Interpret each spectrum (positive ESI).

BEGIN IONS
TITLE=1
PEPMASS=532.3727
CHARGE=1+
86.097 173 C5H12N+
104.107 694 C5H14NO+
146.983 34
473.302 999 C23H47NaO6P+ loss of C3H9N
532.377 64 C26H56NNaO6P+ precursor
END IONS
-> Likely the lipid LPC O-18:0 (C26H56NO6P, [M+Na]+). Estimated probability 0.84. It comes off at 4.4 min. CE 27.5.

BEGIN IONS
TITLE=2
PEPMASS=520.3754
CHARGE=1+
86.097 244 C5H12N+
91.950 77
91.955 31
104.107 603 C5H14NO+
125.000 47 C2H6O4P+
163.016 49 C5H8O4P+
184.074 999 C5H15NO4P+
309.278 67 C20H37O2+
461.305 77 C24H46O6P+ loss of C3H9N
479.260 42
502.331 51
END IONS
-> Ion C27H55NO6P+, likely [M+H]+ of C27H54NO6P; structure open. Estimated probability 0.73. It comes off at 4.4 min. CE 27.5.

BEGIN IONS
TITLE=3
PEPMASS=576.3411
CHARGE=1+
61.075 43
86.097 162 C5H12N+
91.949 118
91.955 71
92.949 44
102.086 45
104.107 999 C5H14NO+
115.023 38
184.074 437
434.026 49
517.266 89
562.755 52
END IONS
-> Ion C27H56KNO7P+, likely [M+K]+ of C27H56NO7P; structure open. Another ion of the same compound would help confirm this. Estimated probability 0.78. It comes off at 4.4 min. CE 27.5.

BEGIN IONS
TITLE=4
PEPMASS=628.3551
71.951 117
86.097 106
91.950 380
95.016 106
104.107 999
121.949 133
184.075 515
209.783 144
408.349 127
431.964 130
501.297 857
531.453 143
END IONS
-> By mass alone: 104.107 C5H14NO+, 86.097 C5H12N+. Often a marker: 104.107 (choline); isomers are possible. The spectrum may be mixed. It comes off at 4.4 min. CE 27.5.

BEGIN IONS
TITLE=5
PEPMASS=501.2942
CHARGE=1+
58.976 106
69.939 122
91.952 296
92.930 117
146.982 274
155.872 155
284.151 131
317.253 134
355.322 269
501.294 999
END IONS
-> Ion formula C24H47NaO7P+; adduct and structure open. Another ion of the same compound would help confirm this. It comes off at 4.4 min. CE 27.5.

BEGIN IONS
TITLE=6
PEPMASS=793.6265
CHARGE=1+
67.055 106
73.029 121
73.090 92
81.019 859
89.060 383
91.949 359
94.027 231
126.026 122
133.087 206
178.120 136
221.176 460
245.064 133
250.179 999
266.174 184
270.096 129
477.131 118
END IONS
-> By mass alone: 89.060 C4H9O2+, 73.029 C3H5O2+, 67.055 C5H7+. Often a marker: 89.060 (polyethylene glycol unit); isomers are possible. It comes off at 4.4 min. CE 27.5.

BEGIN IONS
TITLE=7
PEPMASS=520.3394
86.097 151 C5H12N+
91.951 60
104.107 664 C5H14NO+
125.001 34
184.074 999 C5H15NO4P+
316.185 31
502.329 54 C26H49NO6P+ loss of H2O
END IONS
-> Ion C26H51NO7P+, likely [M+H]+ of C26H50NO7P; structure open. Class: Glycerophospholipids. Estimated probability 0.95. The spectrum may be mixed. It comes off at 4.4 min. CE 27.5.

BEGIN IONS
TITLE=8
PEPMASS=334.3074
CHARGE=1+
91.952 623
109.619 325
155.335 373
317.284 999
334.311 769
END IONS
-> Ion formula C22H40NO+; adduct and structure open. This scan alone may not settle the call. It comes off at 4.4 min. CE 27.5.

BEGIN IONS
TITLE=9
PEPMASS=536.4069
86.097 56 C5H12N+
91.950 65
104.107 999 C5H14NO+
184.074 145 C5H15NO4P+
445.290 32
524.611 34
536.409 65 C28H59NO6P+ precursor
END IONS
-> Ion C28H59NO6P+, likely [M+H]+ of C28H58NO6P; structure open. Class: Glycerophospholipids. Estimated probability 0.87. It comes off at 4.5 min. CE 27.5.

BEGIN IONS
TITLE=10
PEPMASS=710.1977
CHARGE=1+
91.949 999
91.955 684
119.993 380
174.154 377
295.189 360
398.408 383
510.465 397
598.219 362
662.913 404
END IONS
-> Likely siloxane background ion. This scan alone may not settle the call. Estimated probability 0.93. It comes off at 4.5 min. CE 27.5.

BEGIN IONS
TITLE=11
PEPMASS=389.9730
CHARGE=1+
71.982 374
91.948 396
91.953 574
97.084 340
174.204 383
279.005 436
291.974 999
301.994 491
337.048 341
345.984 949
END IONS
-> Likely inorganic or metal-containing ion. Estimated probability 0.80. It comes off at 4.5 min. CE 27.5.

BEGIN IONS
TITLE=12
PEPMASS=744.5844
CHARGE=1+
57.070 186 C4H9+
71.086 229 C5H11+
73.065 103 C4H9O+
85.101 182 C6H13+
87.044 132 C4H7O2+
89.060 999 C4H9O2+
91.951 284
133.087 517 C6H13O3+
149.169 100
177.112 94 C8H17O4+
184.074 192
260.163 96
592.658 131
620.964 102
665.899 109
END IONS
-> Tentatively CCCCCCCCCCCCCCCCOCCOCCOCCOCCOCCOCCOCCOCCOCCOCCOCCO or a related isomer (C38H78O12, [M+NH4]+). Estimated probability 0.61. It comes off at 4.6 min. CE 27.5.
Structure candidates for C38H78O12 [M+NH4]+, most likely first: CCCCCCCCCCCCCCCCOCCOCCOCCOCCOCCOCCOCCOCCOCCOCCOCCO: 0.61; none of these: 0.39

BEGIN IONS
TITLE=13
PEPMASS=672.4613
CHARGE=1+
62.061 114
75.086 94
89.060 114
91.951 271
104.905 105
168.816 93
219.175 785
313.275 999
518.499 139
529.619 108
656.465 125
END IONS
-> By mass alone: 89.060 C4H9O2+, 62.061 C2H8NO+. Tentative formulas, best first: C36H67NO8P+ 0.36; C43H62NO5+ 0.15. It comes off at 4.6 min. CE 27.5.

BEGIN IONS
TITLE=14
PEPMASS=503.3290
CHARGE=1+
57.070 156 C4H9+
71.086 388 C5H11+
85.101 275 C6H13+
91.949 91
91.954 120
124.033 67
251.048 999 C12H12O4P+
299.063 157
344.978 129
377.188 325 C21H30O4P+ loss of C9H18
454.106 86
END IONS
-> Ion C30H48O4P+, likely [M+H]+ of C30H47O4P; structure open. Estimated probability 0.74. It comes off at 4.6 min. CE 27.5.
Structure candidates for C30H47O4P [M+H]+, most likely first: bis(4-nonylphenyl) hydrogen phosphate, CCCCCCCCCc1ccc(OP(=O)(O)Oc2ccc(CCCCCCCCC)cc2)cc1: 0.23; CC(C)CCCCCCc1ccc(OP(=O)(O)Oc2ccc(CCCCCCC(C)C)cc2)cc1 (in silico): 0.05; none of these: 0.72

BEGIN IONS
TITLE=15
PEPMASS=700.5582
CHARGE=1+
57.070 96 C4H9+
71.086 134 C5H11+
85.102 163 C6H13+
89.060 999 C4H9O2+
91.947 132
91.953 205
103.997 83
110.964 78
125.861 83
133.086 505 C6H13O3+
177.113 116 C8H17O4+
344.679 102
404.959 79
517.388 111
END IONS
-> Tentatively CCCCCCCCCCCCCCCCOCCOCCOCCOCCOCCOCCOCCOCCOCCOCCO or a related isomer (C36H74O11, [M+NH4]+). Class: Organooxygen compounds. Estimated probability 0.55. It comes off at 4.6 min. CE 27.5.
Structure candidates for C36H74O11 [M+NH4]+, most likely first: CCCCCCCCCCCCCCCCOCCOCCOCCOCCOCCOCCOCCOCCOCCOCCO: 0.55; none of these: 0.45

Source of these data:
Organism or sample type: Mus musculus
Acquired on: Thermo Q Exactive Orbitrap
Study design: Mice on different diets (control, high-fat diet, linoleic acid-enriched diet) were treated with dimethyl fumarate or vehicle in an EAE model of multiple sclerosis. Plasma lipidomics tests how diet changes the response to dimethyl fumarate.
Run details: treatment: dimethyl fumarate; material: blood plasma; medium: high-fat diet; sample source: Plasma; chromatography: Reversed phase; Thermo Acclaim C30 (150 x 2.1mm,3um)
Data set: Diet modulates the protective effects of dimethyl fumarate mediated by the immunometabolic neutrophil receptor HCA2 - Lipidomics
